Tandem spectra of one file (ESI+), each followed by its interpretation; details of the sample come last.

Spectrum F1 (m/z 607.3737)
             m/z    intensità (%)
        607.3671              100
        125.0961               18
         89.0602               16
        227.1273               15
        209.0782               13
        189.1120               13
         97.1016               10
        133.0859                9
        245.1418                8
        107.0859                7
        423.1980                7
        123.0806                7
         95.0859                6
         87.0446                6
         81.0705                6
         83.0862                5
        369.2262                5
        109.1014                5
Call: By mass alone: 133.0859 C6H13O3+, 125.0961 C8H13O+, 109.1014 C8H13+, 107.0859 C8H11+, 97.1016 C7H13+, 95.0859 C7H11+, 89.0602 C4H9O2+, 87.0446 C4H7O2+, 83.0862 C6H11+, 81.0705 C6H9+. No confident formula. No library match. Eluted at 279 s.

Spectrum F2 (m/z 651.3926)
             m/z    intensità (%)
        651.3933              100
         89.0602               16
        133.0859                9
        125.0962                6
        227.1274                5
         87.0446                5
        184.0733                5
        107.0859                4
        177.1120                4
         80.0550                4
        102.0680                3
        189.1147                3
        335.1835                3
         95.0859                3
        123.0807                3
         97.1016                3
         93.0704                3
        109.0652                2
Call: By mass alone: 133.0859 C6H13O3+, 125.0962 C8H13O+, 109.0652 C7H9O+, 107.0859 C8H11+, 97.1016 C7H13+, 95.0859 C7H11+, 93.0704 C7H9+, 89.0602 C4H9O2+, 87.0446 C4H7O2+. Tentative formulas, best first: C36H59O8S+ (score 0.14, explains 91%). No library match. Eluted at 278 s.

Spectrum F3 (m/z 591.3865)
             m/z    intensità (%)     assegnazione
        227.1276              100      C12H19O4+
        125.0963               70        C8H13O+
        189.1121               57       C9H17O4+
        245.1380               48      C12H21O5+
         97.1016               40         C7H13+
        399.2379               36      C21H35O7+
         89.0602               32
        107.0859               29         C8H11+
         81.0705               25          C6H9+
        109.1015               23         C8H13+
        133.1028               23
        439.2689               22
        133.0876               21
        151.1118               21       C10H15O+
         83.0861               16         C6H11+
         93.0704               16          C7H9+
         95.0861               15         C7H11+
        229.1431               15      C12H21O4+
Call: Best ion formula, uncertain: C32H56NaO8+. The call may need more than this one scan. Confidence 0.53. Eluted at 272 s.

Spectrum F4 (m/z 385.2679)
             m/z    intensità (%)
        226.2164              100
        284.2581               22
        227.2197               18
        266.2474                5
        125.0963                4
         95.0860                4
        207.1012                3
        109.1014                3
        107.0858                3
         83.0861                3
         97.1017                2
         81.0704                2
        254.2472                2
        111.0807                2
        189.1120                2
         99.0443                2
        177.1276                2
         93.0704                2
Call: Tentative formulas, best first: C20H37N2O5+ (score 0.11, explains 91%). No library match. Eluted at 264 s.

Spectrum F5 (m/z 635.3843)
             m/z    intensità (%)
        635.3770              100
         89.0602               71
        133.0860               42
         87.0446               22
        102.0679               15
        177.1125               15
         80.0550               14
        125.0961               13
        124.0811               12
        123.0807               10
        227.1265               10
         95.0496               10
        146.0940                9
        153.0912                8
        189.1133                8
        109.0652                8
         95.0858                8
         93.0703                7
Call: By mass alone: 133.0860 C6H13O3+, 125.0961 C8H13O+, 109.0652 C7H9O+, 95.0858 C7H11+, 95.0496 C6H7O+, 93.0703 C7H9+, 89.0602 C4H9O2+, 87.0446 C4H7O2+. No confident formula. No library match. Eluted at 242 s.

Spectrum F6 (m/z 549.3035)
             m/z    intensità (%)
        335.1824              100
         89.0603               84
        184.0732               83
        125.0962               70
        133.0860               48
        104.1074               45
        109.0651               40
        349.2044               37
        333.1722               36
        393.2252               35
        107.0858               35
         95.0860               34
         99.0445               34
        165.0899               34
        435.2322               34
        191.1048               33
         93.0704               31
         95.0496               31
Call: By mass alone: 133.0860 C6H13O3+, 125.0962 C8H13O+, 109.0651 C7H9O+, 107.0858 C8H11+, 104.1074 C5H14NO+, 99.0445 C5H7O2+, 95.0860 C7H11+, 95.0496 C6H7O+, 93.0704 C7H9+, 89.0603 C4H9O2+. No confident formula. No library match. Eluted at 241 s.

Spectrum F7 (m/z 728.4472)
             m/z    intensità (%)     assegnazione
        215.1277              100      C11H19O4+
         89.0602               14        C4H9O2+
        259.1535               14      C13H23O5+
        216.1309               12
        133.0860                9       C6H13O3+
        125.0963                8        C8H13O+
        303.1798                7      C15H27O6+
        197.1169                6      C11H17O3+
         97.1016                6         C7H13+
        107.0858                5         C8H11+
         99.0445                5        C5H7O2+
         87.0446                4
         81.0341                4
        728.4520                3
         79.0549                3
         95.0860                3
         93.0703                3
         83.0497                3
Call: Best ion formula, uncertain: C34H66NO15+. Confidence 0.76. Eluted at 267 s.
Possible structures for C34H62O15 [M+NH4]+ (probability): O=C(O)CCCCCCCC(=O)OCCOCCOCCOCCOCCOCCOCCOCCOC(=O)CCCCCCCC(=O)O (in silico) 0.15; none of these 0.85

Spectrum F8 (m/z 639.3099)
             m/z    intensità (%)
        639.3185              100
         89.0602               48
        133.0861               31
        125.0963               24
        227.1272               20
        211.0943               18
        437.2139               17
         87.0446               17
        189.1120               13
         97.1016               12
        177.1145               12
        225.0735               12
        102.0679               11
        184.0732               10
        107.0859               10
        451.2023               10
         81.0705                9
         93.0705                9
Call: By mass alone: 133.0861 C6H13O3+, 125.0963 C8H13O+, 107.0859 C8H11+, 97.1016 C7H13+, 93.0705 C7H9+, 89.0602 C4H9O2+, 87.0446 C4H7O2+, 81.0705 C6H9+. No confident formula. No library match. Eluted at 272 s.

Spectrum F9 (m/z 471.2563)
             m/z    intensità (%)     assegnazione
        227.1275              100      C12H19O4+
        125.0962               48        C8H13O+
        107.0859               35         C8H11+
        163.1118               30       C11H15O+
         95.0860               30         C7H11+
         93.0704               29          C7H9+
        109.1014               25         C8H13+
        428.2904               25
        245.1421               25
        453.2474               25      C24H37O8+
        189.1146               23
         81.0705               23          C6H9+
         97.1017               22         C7H13+
        135.1168               22        C10H15+
         99.0444               20        C5H7O2+
        121.1014               19         C9H13+
        133.1013               17        C10H13+
        109.0652               16         C7H9O+
Call: Ion C24H39O9+, likely [M+H]+ of C24H38O9; structure open. Confidence 0.81. Eluted at 270 s.

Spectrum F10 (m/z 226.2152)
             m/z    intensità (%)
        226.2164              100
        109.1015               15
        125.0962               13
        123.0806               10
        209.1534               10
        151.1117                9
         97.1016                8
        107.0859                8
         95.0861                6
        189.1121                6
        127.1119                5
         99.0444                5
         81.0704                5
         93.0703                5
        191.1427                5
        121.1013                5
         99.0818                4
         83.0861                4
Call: Best ion formula, uncertain: C14H28NO+. Eluted at 257 s.

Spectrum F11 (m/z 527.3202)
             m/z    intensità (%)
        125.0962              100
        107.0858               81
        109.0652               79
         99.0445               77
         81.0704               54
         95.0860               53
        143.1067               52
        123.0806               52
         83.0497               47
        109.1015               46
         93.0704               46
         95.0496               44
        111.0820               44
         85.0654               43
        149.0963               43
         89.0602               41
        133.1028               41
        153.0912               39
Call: Tentative formulas, best first: C28H47O9+ (score 0.68, explains 91%). Under C28H47O9+: peaks explained: 153.0912 C9H13O2+, 149.0963 C10H13O+, 143.1067 C8H15O2+, 125.0962 C8H13O+, 109.1015 C8H13+, 109.0652 C7H9O+, 107.0858 C8H11+, 99.0445 C5H7O2+, 95.0860 C7H11+, 95.0496 C6H7O+, 93.0704 C7H9+, 89.0602 C4H9O2+, 85.0654 C5H9O+, 83.0497 C5H7O+, 81.0704 C6H9+. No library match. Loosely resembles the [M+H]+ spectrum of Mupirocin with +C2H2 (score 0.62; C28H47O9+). Eluted at 253 s.

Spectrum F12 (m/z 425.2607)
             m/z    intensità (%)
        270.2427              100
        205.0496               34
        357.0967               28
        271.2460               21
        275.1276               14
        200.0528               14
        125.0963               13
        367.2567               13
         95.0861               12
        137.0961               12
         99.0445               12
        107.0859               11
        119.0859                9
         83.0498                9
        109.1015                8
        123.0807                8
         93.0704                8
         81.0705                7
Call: By mass alone: 137.0961 C9H13O+, 125.0963 C8H13O+, 119.0859 C9H11+, 109.1015 C8H13+, 107.0859 C8H11+, 99.0445 C5H7O2+, 95.0861 C7H11+, 93.0704 C7H9+, 83.0498 C5H7O+, 81.0705 C6H9+. No confident formula. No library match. Eluted at 249 s.

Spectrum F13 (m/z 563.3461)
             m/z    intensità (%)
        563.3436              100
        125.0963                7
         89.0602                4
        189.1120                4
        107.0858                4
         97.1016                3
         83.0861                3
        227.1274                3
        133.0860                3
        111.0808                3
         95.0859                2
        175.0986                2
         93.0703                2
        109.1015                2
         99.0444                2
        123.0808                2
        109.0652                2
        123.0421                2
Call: By mass alone: 133.0860 C6H13O3+, 125.0963 C8H13O+, 111.0808 C7H11O+, 109.1015 C8H13+, 109.0652 C7H9O+, 107.0858 C8H11+, 99.0444 C5H7O2+, 97.1016 C7H13+, 95.0859 C7H11+, 93.0703 C7H9+, 89.0602 C4H9O2+, 83.0861 C6H11+. No confident formula. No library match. Eluted at 277 s.

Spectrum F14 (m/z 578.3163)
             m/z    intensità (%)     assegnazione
        227.1275              100      C12H19O4+
        213.1120               68      C11H17O4+
        125.0962               46        C8H13O+
        189.1120               35       C9H17O4+
        373.1852               29      C18H29O8+
        175.0967               26       C8H15O4+
         89.0602               26        C4H9O2+
        463.2666               24
         97.1015               23         C7H13+
        199.0963               23      C10H15O4+
        387.2002               23      C19H31O8+
        215.1276               23      C11H19O4+
        143.0703               23       C7H11O3+
        401.2166               23      C20H33O8+
         83.0861               21         C6H11+
        525.2677               19     C27H41O10+
        543.2770               19
        383.2057               18      C20H31O7+
Call: Best ion formula, uncertain: C27H48NO12+. Eluted at 266 s.

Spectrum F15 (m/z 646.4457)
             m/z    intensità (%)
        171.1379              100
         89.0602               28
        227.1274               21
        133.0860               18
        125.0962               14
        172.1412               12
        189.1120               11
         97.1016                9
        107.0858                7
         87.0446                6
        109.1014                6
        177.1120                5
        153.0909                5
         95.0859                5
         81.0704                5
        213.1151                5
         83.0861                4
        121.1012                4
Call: By mass alone: 133.0860 C6H13O3+, 125.0962 C8H13O+, 109.1014 C8H13+, 107.0858 C8H11+, 97.1016 C7H13+, 89.0602 C4H9O2+, 87.0446 C4H7O2+. Tentative formulas, best first: C34H65NO8P+ (score 0.19, explains 95%). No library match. Eluted at 279 s.

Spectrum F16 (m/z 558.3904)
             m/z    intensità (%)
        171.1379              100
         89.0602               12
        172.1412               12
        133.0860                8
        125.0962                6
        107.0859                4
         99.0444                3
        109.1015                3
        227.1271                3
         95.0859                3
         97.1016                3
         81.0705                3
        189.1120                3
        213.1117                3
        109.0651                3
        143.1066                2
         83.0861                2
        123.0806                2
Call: By mass alone: 133.0860 C6H13O3+, 125.0962 C8H13O+, 89.0602 C4H9O2+. Tentative formulas, best first: C30H57NO6P+ (score 0.31, explains 93%); C32H52N3O5+ (score 0.09, explains 93%). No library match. Eluted at 278 s.

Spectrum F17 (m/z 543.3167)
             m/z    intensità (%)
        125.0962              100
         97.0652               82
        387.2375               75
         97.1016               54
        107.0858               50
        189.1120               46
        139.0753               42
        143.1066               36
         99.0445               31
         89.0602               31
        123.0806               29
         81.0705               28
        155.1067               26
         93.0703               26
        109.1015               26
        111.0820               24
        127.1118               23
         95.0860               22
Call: Tentative formulas, best first: C28H47O10+ (score 0.76, explains 96%). Under C28H47O10+: fragments: 387.2375 C20H35O7+, 189.1120 C9H17O4+, 155.1067 C9H15O2+, 143.1066 C8H15O2+, 139.0753 C8H11O2+, 127.1118 C8H15O+, 125.0962 C8H13O+, 109.1015 C8H13+, 107.0858 C8H11+, 99.0445 C5H7O2+, 97.1016 C7H13+, 97.0652 C6H9O+, 95.0860 C7H11+, 93.0703 C7H9+, 89.0602 C4H9O2+, 81.0705 C6H9+. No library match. Eluted at 253 s.

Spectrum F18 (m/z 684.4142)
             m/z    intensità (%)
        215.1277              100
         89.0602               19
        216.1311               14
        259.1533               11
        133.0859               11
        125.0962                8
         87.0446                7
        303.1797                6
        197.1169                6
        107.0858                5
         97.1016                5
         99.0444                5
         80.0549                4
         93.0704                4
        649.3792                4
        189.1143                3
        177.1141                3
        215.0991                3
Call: By mass alone: 133.0859 C6H13O3+, 125.0962 C8H13O+, 107.0858 C8H11+, 97.1016 C7H13+, 89.0602 C4H9O2+, 87.0446 C4H7O2+. No confident formula. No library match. Eluted at 267 s.

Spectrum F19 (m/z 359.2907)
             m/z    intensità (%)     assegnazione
        226.2164              100      C14H28NO+
        227.2197               20
        240.2319               12      C15H30NO+
        134.0811                4
        256.2266                3
         95.0860                2
        241.2351                2
        125.0963                2
        107.0858                2
         81.0704                2
        109.1014                2
         93.0702                1
        123.0807                1
        133.1013                1
        121.1014                1
         99.0443                1
        147.1171                1
Call: Ion C19H39N2O4+, likely [M+H]+ of C19H38N2O4; structure open. Confidence 0.73. Eluted at 255 s.
Possible structures for C19H38N2O4 [M+H]+ (probability): CCCCCCCCCCCC(=O)NCCN(CCO)C(C)C(=O)O 0.14; CCCCCCCCCCCC(=O)NCCN(CCO)CCC(=O)O 0.11; none of these 0.75

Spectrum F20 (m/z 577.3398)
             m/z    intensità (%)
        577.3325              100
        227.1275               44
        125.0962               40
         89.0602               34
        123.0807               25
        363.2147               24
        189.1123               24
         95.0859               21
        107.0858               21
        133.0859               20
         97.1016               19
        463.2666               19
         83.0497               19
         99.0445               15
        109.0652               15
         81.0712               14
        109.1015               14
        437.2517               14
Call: By mass alone: 133.0859 C6H13O3+, 125.0962 C8H13O+, 109.1015 C8H13+, 109.0652 C7H9O+, 107.0858 C8H11+, 99.0445 C5H7O2+, 97.1016 C7H13+, 95.0859 C7H11+, 89.0602 C4H9O2+, 83.0497 C5H7O+. No confident formula. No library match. Eluted at 271 s.

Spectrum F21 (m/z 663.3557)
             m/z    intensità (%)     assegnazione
        227.1310              100
        125.0963               84        C8H13O+
        189.1121               76       C9H17O4+
         89.0602               64        C4H9O2+
         97.1017               51         C7H13+
        133.0861               35       C6H13O3+
        107.0859               30         C8H11+
        245.1422               25
         87.0446               25        C4H7O2+
        415.2329               25      C21H35O8+
        149.0961               23       C10H13O+
        121.1013               22         C9H13+
        475.2540               21     C23H39O10+
        171.1017               20       C9H15O3+
        102.0679               20
         95.0497               20         C6H7O+
        228.1307               19
        457.2460               19
Call: Ion C32H55O14+, likely [M+H]+ of C32H54O14; structure open. Confidence 0.87. Eluted at 270 s.

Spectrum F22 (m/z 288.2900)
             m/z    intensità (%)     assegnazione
        288.2894              100 C17H38NO2+ precursor
        120.1021               11      C5H14NO2+
        102.0917                8       C5H12NO+
        242.2436                4
        217.1953                3
         95.0860                3         C7H11+
         81.0704                3          C6H9+
         83.0861                2         C6H11+
         97.1016                2         C7H13+
        235.2054                2
        119.0856                2
        133.1012                2
         93.0702                2          C7H9+
        107.0858                2         C8H11+
        244.2631                2      C15H34NO+
        109.1015                2         C8H13+
        161.1344                2
        147.1186                1
Call: Best ion formula, uncertain: C17H38NO2+. A better scan would help confirm this. Confidence 0.88. Eluted at 271 s.
Possible structures (probability): dodecyl-bis(2-hydroxyethyl)-methylazanium, CCCCCCCCCCCC[N+](C)(CCO)CCO as [M]+ 0.31; Methyl hexadecanoate, CCCCCCCCCCCCCCCC(=O)OC as [M+NH4]+ 0.04; none of these 0.65

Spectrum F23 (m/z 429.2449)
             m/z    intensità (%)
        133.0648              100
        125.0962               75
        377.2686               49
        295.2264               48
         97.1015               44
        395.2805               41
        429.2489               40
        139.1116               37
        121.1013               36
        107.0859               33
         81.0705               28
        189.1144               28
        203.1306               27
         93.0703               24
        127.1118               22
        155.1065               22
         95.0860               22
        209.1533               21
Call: By mass alone: 139.1116 C9H15O+, 127.1118 C8H15O+, 125.0962 C8H13O+, 121.1013 C9H13+, 107.0859 C8H11+, 97.1015 C7H13+, 95.0860 C7H11+, 93.0703 C7H9+, 81.0705 C6H9+. No confident formula. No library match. Eluted at 254 s.

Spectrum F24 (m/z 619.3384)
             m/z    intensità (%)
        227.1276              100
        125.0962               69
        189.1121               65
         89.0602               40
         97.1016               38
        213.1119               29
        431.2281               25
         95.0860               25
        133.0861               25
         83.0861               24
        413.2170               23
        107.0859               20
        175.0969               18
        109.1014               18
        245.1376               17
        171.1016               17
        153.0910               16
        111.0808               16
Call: By mass alone: 171.1016 C9H15O3+, 133.0861 C6H13O3+, 125.0962 C8H13O+, 111.0808 C7H11O+, 109.1014 C8H13+, 107.0859 C8H11+, 97.1016 C7H13+, 95.0860 C7H11+, 89.0602 C4H9O2+, 83.0861 C6H11+. No confident formula. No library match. Eluted at 273 s.

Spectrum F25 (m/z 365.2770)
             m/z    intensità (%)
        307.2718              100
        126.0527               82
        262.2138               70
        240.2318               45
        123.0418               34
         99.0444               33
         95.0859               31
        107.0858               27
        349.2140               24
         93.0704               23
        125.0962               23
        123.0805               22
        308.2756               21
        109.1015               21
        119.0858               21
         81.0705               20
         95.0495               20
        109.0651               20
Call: By mass alone: 125.0962 C8H13O+, 119.0858 C9H11+, 109.1015 C8H13+, 109.0651 C7H9O+, 107.0858 C8H11+, 99.0444 C5H7O2+, 95.0859 C7H11+, 95.0495 C6H7O+, 93.0704 C7H9+, 81.0705 C6H9+. No confident formula. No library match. Eluted at 263 s.

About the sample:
Source: Homo sapiens
MS platform: Q Exactive
Material: skin swab
Study: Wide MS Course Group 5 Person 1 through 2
Tags: Human Skin, Metabolomics, Meta-metabolimcs
Accession: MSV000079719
